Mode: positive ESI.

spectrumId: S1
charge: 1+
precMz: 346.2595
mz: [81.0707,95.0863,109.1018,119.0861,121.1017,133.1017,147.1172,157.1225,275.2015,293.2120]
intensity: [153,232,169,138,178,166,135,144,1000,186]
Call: Tentatively the lipid FA 18:2;O3 (C18H32O5, [M+NH4]+). Estimated probability 0.67. It comes off at 1042 s.
Peaks:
  81.0707: C6H9+
  95.0863: C7H11+
  109.1018: C8H13+
  119.0861: C9H11+
  121.1017: C9H13+
  133.1017: C10H13+
  147.1172: C11H15+ (loss of C7H21NO5)
  157.1225: C9H17O2+ (loss of C9H19NO3)
  275.2015: C18H27O2+ (loss of H9NO3)
  293.2120: C18H29O3+ (loss of 2 H2O + NH3)

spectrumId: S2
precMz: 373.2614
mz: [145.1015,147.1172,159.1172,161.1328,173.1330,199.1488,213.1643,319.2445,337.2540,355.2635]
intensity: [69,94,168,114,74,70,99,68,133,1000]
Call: By mass alone: 173.1330 C13H17+, 161.1328 C12H17+, 159.1172 C12H15+, 147.1172 C11H15+, 145.1015 C11H13+. It comes off at 1046 s.

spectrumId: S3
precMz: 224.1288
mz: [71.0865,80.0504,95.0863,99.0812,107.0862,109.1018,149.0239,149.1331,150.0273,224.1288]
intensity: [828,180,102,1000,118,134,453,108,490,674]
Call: Best ion formula, uncertain: C12H18NO3+. Estimated probability 0.81. It comes off at 1048 s.
Peaks:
  71.0865: C5H11+ (loss of C7H7NO3)
  80.0504: C5H6N+ (loss of C7H12O3)
  95.0863: C7H11+ (loss of C5H7NO3)
  99.0812: C6H11O+ (loss of C6H7NO2)
  107.0862: C8H11+ (loss of C4H7NO3)
  109.1018: C8H13+ (loss of C4H5NO3)
  149.1331: C11H17+ (loss of CHNO3)
  224.1288: C12H18NO3+ precursor

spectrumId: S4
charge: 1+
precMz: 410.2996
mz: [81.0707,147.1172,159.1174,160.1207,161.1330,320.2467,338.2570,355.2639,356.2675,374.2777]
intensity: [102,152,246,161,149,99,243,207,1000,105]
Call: By mass alone: 161.1330 C12H17+, 159.1174 C12H15+, 147.1172 C11H15+, 81.0707 C6H9+. It comes off at 1049 s.

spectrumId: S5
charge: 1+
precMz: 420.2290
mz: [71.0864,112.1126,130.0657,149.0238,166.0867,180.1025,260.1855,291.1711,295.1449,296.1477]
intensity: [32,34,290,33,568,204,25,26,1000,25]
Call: Best ion formula, uncertain: C25H30N3O3+. Estimated probability 0.61. It comes off at 1050 s.
Peaks:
  130.0657: C9H8N+
  166.0867: C9H12NO2+
  180.1025: C10H14NO2+
  295.1449: C18H19N2O2+ (loss of C7H11NO)

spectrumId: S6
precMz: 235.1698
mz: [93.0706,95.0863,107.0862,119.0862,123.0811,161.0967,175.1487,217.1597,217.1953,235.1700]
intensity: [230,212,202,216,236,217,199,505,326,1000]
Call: Mass differences fit H2O to 217.1597, C2H4O2 to 175.1487. By mass alone: 123.0811 C8H11O+, 119.0862 C9H11+, 107.0862 C8H11+, 95.0863 C7H11+, 93.0706 C7H9+. It comes off at 1050 s.

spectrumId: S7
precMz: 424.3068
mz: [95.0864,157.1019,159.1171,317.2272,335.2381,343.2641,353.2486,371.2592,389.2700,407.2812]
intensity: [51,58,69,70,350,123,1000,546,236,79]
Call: [M+NH4]+ of C24H38O5; probably CC(CCC(=O)O)C1CCC2C3C(=O)C(O)C4CC(O)CCC4(C)C3CCC12C or a near isomer. Estimated probability 0.74. It comes off at 1051 s.
Peaks:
  95.0864: C7H11+
  157.1019: C12H13+
  159.1171: C12H15+
  335.2381: C24H31O+ (loss of H11NO4)
  343.2641: C23H35O2+ (loss of CH7NO3)
  353.2486: C24H33O2+ (loss of H9NO3)
  371.2592: C24H35O3+ (loss of 2 H2O + NH3)
  389.2700: C24H37O4+ (loss of H2O + NH3)
  407.2812: C24H39O5+ (loss of NH3)
Structure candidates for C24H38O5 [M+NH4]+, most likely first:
  CC(CCC(=O)O)C1CCC2C3C(=O)C(O)C4CC(O)CCC4(C)C3CCC12C (0.14)
  other (0.86)

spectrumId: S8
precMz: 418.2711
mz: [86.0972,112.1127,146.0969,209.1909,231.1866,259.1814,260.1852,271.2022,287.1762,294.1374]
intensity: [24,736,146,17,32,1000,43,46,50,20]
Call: Best ion formula, uncertain: C23H36N3O4+. Estimated probability 0.64. It comes off at 1051 s.
Peaks:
  112.1127: C7H14N+
  146.0969: C10H12N+
  259.1814: C16H23N2O+ (loss of C7H13NO3)
  271.2022: C14H27N2O3+ (loss of C9H9NO)
  287.1762: C17H23N2O2+ (loss of C6H13NO2)

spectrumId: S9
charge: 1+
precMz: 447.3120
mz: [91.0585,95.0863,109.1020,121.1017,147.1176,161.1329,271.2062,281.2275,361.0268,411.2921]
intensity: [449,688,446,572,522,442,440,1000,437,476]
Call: Mass differences fit 2 H2O to 411.2921. By mass alone: 161.1329 C12H17+, 147.1176 C11H15+, 121.1017 C9H13+, 109.1020 C8H13+, 95.0863 C7H11+. It comes off at 1053 s.

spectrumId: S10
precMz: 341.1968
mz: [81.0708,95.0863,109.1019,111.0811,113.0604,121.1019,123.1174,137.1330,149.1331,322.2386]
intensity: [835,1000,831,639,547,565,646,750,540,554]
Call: Best ion formula, uncertain: C18H29O6+. Another ion of the same compound would help confirm this. Estimated probability 0.74. It comes off at 1055 s.
Peaks:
  81.0708: C6H9+
  95.0863: C7H11+
  109.1019: C8H13+
  111.0811: C7H11O+
  113.0604: C6H9O2+
  121.1019: C9H13+
  123.1174: C9H15+
  137.1330: C10H17+
  149.1331: C11H17+ (loss of C7H12O6)

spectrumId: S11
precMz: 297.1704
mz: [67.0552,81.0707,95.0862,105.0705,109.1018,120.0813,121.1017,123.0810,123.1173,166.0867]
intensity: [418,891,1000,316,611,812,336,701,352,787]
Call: By mass alone: 123.1173 C9H15+, 123.0810 C8H11O+, 121.1017 C9H13+, 120.0813 C8H10N+, 109.1018 C8H13+, 105.0705 C8H9+, 95.0862 C7H11+, 81.0707 C6H9+, 67.0552 C5H7+. It comes off at 1055 s.

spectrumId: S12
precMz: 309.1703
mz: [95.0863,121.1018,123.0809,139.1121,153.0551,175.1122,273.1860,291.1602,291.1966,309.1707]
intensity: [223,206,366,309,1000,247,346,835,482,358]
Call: Best ion formula, uncertain: C17H25O5+. Estimated probability 0.81. It comes off at 1056 s.
Peaks:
  95.0863: C7H11+
  121.1018: C9H13+ (loss of C8H12O5)
  123.0809: C8H11O+ (loss of C9H14O4)
  139.1121: C9H15O+ (loss of C8H10O4)
  153.0551: C8H9O3+ (loss of C9H16O2)
  175.1122: C12H15O+ (loss of C5H10O4)
  291.1602: C17H23O4+ (loss of H2O)
  309.1707: C17H25O5+ precursor

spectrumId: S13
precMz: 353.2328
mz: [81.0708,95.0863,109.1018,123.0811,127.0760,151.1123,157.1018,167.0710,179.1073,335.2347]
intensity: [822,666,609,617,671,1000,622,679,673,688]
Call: Likely formula C20H32O5 ([M+H]+, ion C20H33O5+). Estimated probability 0.78. It comes off at 1060 s.
Peaks:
  81.0708: C6H9+
  95.0863: C7H11+
  109.1018: C8H13+
  123.0811: C8H11O+
  127.0760: C7H11O2+
  151.1123: C10H15O+
  157.1018: C12H13+ (loss of C8H20O5)
  167.0710: C9H11O3+ (loss of C11H22O2)
  179.1073: C11H15O2+ (loss of C9H18O3)

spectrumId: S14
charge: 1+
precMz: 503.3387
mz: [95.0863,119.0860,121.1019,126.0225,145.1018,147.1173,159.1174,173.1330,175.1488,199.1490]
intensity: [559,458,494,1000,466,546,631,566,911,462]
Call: The ion is C30H47O6+. Likely class: Prenol lipids. Estimated probability 1.00. It comes off at 1063 s.
Peaks:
  95.0863: C7H11+
  119.0860: C9H11+
  121.1019: C9H13+
  145.1018: C11H13+
  147.1173: C11H15+
  159.1174: C12H15+
  173.1330: C13H17+
  175.1488: C13H19+
  199.1490: C15H19+

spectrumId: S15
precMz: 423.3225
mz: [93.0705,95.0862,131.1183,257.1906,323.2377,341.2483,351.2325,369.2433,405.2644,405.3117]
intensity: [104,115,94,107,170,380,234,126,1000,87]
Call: By mass alone: 131.1183 C6H15N2O+, 95.0862 C7H11+, 93.0705 C7H9+. It comes off at 1063 s.

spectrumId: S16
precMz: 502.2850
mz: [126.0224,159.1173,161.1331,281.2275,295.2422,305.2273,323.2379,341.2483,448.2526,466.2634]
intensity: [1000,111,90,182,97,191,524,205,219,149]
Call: Likely formula C25H43NO7S ([M+H]+, ion C25H44NO7S+). Estimated probability 0.96. It comes off at 1064 s.
Peaks:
  126.0224: C2H8NO3S+
  159.1173: C12H15+
  161.1331: C12H17+
  305.2273: C23H29+ (loss of C2H15NO7S)
  323.2379: C23H31O+ (loss of C2H13NO6S)
  341.2483: C23H33O2+ (loss of C2H11NO5S)
  448.2526: C25H38NO4S+ (loss of 3 H2O)
  466.2634: C25H40NO5S+ (loss of 2 H2O)
Structure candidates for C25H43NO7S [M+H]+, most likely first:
  CC(CC(=O)NCCS(=O)(=O)O)C1CCC2C3C(O)C(O)C4CC(O)CCC4(C)C3CCC12C (in silico) (0.12)
  other (0.88)

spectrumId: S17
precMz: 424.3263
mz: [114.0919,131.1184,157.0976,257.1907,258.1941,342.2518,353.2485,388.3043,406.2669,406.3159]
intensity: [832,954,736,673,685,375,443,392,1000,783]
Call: Mass differences fit H2O to 406.3159. By mass alone: 131.1184 C6H15N2O+, 114.0919 C6H12NO+. It comes off at 1065 s.

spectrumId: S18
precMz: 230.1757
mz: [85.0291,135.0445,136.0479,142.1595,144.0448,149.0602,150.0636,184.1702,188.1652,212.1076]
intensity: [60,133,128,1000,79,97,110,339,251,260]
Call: Likely formula C12H23NO3 ([M+H]+, ion C12H24NO3+). Estimated probability 0.79. It comes off at 1065 s.
Peaks:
  85.0291: C4H5O2+ (loss of C8H19NO)
  142.1595: C9H20N+ (loss of C3H4O3)
  184.1702: C11H22NO+ (loss of CH2O2)
  188.1652: C10H22NO2+ (loss of C2H2O)
Structure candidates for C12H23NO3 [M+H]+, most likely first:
  2-acetamidodecanoic acid, CCCCCCCCC(NC(C)=O)C(=O)O (0.19)
  other (0.81)

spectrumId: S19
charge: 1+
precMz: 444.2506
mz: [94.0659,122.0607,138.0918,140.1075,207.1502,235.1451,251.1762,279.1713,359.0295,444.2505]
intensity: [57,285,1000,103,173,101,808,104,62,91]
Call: Formula candidates: C24H34N3O5+, score 0.47. By mass alone: 140.1075 C8H14NO+, 138.0918 C8H12NO+, 122.0607 C7H8NO+, 94.0659 C6H8N+. It comes off at 1066 s.

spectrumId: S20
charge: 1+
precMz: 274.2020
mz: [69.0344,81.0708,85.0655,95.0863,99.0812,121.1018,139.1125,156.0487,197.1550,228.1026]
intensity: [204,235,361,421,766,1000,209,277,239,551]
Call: Likely formula C14H24O4 ([M+NH4]+, ion C14H28NO4+). Estimated probability 0.81. It comes off at 1066 s.
Peaks:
  69.0344: C4H5O+
  81.0708: C6H9+ (loss of C8H19NO4)
  85.0655: C5H9O+ (loss of C9H19NO3)
  95.0863: C7H11+ (loss of C7H17NO4)
  99.0812: C6H11O+ (loss of C8H17NO3)
  121.1018: C9H13+ (loss of C5H15NO4)
  139.1125: C9H15O+ (loss of C5H13NO3)
  197.1550: C12H21O2+ (loss of C2H7NO2)

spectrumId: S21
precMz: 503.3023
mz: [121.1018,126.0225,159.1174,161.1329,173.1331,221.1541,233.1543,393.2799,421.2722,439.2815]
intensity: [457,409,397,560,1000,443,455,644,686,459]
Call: Likely formula C29H42O7 ([M+H]+, ion C29H43O7+). Estimated probability 0.85. It comes off at 1067 s.
Peaks:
  121.1018: C9H13+
  159.1174: C12H15+
  161.1329: C12H17+
  173.1331: C13H17+
  221.1541: C14H21O2+
  233.1543: C15H21O2+
  393.2799: C27H37O2+ (loss of C2H6O5)

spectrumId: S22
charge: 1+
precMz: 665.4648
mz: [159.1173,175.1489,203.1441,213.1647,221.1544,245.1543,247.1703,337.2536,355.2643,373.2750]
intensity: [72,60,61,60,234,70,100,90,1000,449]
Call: Best ion formula, uncertain: C38H65O9+. Estimated probability 0.55. It comes off at 1071 s.
Peaks:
  159.1173: C12H15+
  175.1489: C13H19+
  203.1441: C14H19O+
  213.1647: C16H21+
  221.1544: C14H21O2+
  245.1543: C16H21O2+
  247.1703: C16H23O2+
  337.2536: C24H33O+
  355.2643: C24H35O2+
  373.2750: C24H37O3+

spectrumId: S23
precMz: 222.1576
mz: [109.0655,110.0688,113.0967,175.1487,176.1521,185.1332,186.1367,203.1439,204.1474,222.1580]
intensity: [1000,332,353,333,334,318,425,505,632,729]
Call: Best ion formula, uncertain: C14H21O2+. The selected precursor is its M+1 isotope peak. Estimated probability 0.78. It comes off at 1071 s.

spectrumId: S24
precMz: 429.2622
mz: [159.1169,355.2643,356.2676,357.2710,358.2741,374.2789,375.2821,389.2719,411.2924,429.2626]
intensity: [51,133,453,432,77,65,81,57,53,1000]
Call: Likely formula C24H38O5 ([M+Na]+, ion C24H38NaO5+). It comes off at 1072 s.

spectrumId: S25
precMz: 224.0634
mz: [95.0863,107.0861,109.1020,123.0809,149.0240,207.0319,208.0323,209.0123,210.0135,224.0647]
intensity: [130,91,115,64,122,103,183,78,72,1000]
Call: Not annotated. It comes off at 1074 s.

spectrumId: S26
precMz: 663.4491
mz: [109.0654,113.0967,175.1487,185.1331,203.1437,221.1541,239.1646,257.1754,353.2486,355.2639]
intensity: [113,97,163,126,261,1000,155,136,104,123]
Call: Formula candidates: C38H63O9+, score 0.70. If right, neutral C38H62O9, [M+H]+. Under C38H63O9+: assigned ions: 355.2639 C24H35O2+, 353.2486 C24H33O2+, 257.1754 C14H25O4+, 239.1646 C14H23O3+, 221.1541 C14H21O2+, 203.1437 C14H19O+, 185.1331 C14H17+, 175.1487 C13H19+, 113.0967 C7H13O+, 109.0654 C7H9O+. It comes off at 1074 s.

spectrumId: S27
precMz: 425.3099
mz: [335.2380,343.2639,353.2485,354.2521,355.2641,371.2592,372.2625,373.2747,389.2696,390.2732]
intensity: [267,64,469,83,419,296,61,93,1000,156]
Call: [M+NH4]+ of C24H38O5; a weak lead is CC(CCC(=O)O)C1CCC2C3C(=O)C(O)C4CC(O)CCC4(C)C3CCC12C or something close to it. The selected precursor is its M+1 isotope peak. Estimated probability 0.70. It comes off at 1074 s.

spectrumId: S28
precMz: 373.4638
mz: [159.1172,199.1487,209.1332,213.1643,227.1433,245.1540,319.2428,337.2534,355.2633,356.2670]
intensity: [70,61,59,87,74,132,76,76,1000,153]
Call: By mass alone: 159.1172 C12H15+. It comes off at 1075 s.

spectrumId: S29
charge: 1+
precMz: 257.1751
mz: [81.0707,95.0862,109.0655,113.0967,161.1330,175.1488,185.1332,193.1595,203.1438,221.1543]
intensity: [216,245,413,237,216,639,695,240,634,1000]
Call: Tentatively the lipid FA 14:2;O2 (C14H24O4, [M+H]+). Estimated probability 0.63. It comes off at 1075 s.
Peaks:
  81.0707: C6H9+ (loss of C8H16O4)
  95.0862: C7H11+ (loss of C7H14O4)
  109.0655: C7H9O+ (loss of C7H16O3)
  113.0967: C7H13O+ (loss of C7H12O3)
  161.1330: C12H17+ (loss of C2H8O4)
  175.1488: C13H19+ (loss of CH6O4)
  185.1332: C14H17+ (loss of H8O4)
  193.1595: C13H21O+ (loss of CH2O2 + H2O)
  203.1438: C14H19O+ (loss of 3 H2O)
  221.1543: C14H21O2+ (loss of 2 H2O)

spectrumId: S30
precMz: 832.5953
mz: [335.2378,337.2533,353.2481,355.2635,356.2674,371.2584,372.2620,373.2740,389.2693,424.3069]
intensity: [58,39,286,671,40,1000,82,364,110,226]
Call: Best ion formula, uncertain: C48H82NO10+. It comes off at 1077 s.

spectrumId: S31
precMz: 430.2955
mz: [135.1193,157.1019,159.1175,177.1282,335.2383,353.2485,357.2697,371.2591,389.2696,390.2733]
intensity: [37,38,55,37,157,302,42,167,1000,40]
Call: Best ion formula, uncertain: C26H40NO4+. Another ion of the same compound would help confirm this. Estimated probability 0.67. It comes off at 1077 s.
Peaks:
  159.1175: C12H15+
  335.2383: C24H31O+ (loss of C2H9NO3)
  353.2485: C24H33O2+ (loss of C2H7NO2)
  371.2591: C24H35O3+ (loss of C2H5NO)
  389.2696: C24H37O4+ (loss of C2H3N)

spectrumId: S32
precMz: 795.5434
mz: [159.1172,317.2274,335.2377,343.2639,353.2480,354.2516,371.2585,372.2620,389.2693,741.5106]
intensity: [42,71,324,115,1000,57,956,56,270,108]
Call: Best ion formula, uncertain: C48H75O9+. Another ion of the same compound would help confirm this. Estimated probability 0.78. It comes off at 1078 s.
Peaks:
  159.1172: C12H15+
  317.2274: C24H29+
  335.2377: C24H31O+
  343.2639: C23H35O2+
  353.2480: C24H33O2+
  371.2585: C24H35O3+
  389.2693: C24H37O4+
  741.5106: C48H69O6+ (loss of 3 H2O)

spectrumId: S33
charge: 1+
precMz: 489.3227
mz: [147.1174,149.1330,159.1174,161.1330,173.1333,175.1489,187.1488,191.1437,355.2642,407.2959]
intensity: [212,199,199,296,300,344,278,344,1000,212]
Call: Likely formula C29H44O6 ([M+H]+, ion C29H45O6+). Estimated probability 0.90. It comes off at 1078 s.
Peaks:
  147.1174: C11H15+
  149.1330: C11H17+
  159.1174: C12H15+
  161.1330: C12H17+
  173.1333: C13H17+
  175.1489: C13H19+
  187.1488: C14H19+
  191.1437: C13H19O+
  355.2642: C24H35O2+ (loss of C5H10O4)
  407.2959: C28H39O2+ (loss of CH6O4)
Structure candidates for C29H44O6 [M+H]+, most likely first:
  CC1(C)CCC2(C(=O)O)CCC3=C(CCC4C3(C)CCC3C4(C)CC(O)C(O)C3(C)C(=O)O)C2C1 (0.15)
  other (0.85)

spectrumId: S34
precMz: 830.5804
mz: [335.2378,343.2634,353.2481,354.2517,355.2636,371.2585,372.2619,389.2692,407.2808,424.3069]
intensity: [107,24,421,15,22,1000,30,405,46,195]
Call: Best ion formula, uncertain: C48H80NO10+. Another ion of the same compound would help confirm this. Estimated probability 0.84. It comes off at 1078 s.
Peaks:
  335.2378: C24H31O+
  353.2481: C24H33O2+
  389.2692: C24H37O4+
  407.2808: C24H39O5+
  424.3069: C24H42NO5+

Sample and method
Species: Mus musculus
Acquired on: Q-Exactive
Study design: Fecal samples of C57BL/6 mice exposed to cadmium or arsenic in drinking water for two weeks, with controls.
Medium: drinking water
Method: nanoLC Q-Exactive positive DDA
Strain: C57BL/6
Time: 2 weeks exposure
Material: feces
Dataset: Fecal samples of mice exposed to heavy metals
